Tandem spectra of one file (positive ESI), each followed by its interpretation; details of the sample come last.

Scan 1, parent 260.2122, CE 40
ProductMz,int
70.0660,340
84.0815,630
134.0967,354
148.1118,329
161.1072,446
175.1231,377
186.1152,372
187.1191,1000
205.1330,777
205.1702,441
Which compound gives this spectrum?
The ion is C16H26N3+. Another ion of the same compound would help confirm this. Elutes at 170 s.
Peak formulas, by exact mass: 70.0660 = C4H8N+; 84.0815 = C5H10N+; 175.1231 = C11H15N2+; 186.1152 = C12H14N2+•; 205.1702 = C13H21N2+

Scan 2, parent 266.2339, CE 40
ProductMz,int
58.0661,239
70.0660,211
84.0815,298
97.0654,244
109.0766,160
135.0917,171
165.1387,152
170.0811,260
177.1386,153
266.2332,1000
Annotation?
By mass alone: 109.0766 C6H9N2+, 58.0661 C3H8N+. The spectrum may be mixed. Elutes at 170 s.

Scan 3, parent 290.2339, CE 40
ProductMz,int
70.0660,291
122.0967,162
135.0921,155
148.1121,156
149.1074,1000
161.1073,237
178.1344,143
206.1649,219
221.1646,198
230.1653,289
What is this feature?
By mass alone: 70.0660 C4H8N+. The spectrum may be mixed. Elutes at 170 s.

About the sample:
Organism: Mus musculus
MS platform: Thermo Q Exactive Plus Orbitrap
Study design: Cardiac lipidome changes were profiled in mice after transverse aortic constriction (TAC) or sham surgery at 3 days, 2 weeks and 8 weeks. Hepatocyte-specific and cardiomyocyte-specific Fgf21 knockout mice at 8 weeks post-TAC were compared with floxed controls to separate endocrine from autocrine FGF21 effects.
Sample: treatment: transverse aortic constriction; time: 8 weeks post-surgery; method: positive ion mode, reversed phase C18; genotype: hepatocyte-specific Fgf21 knockout (Alb-Cre); material: heart
Dataset: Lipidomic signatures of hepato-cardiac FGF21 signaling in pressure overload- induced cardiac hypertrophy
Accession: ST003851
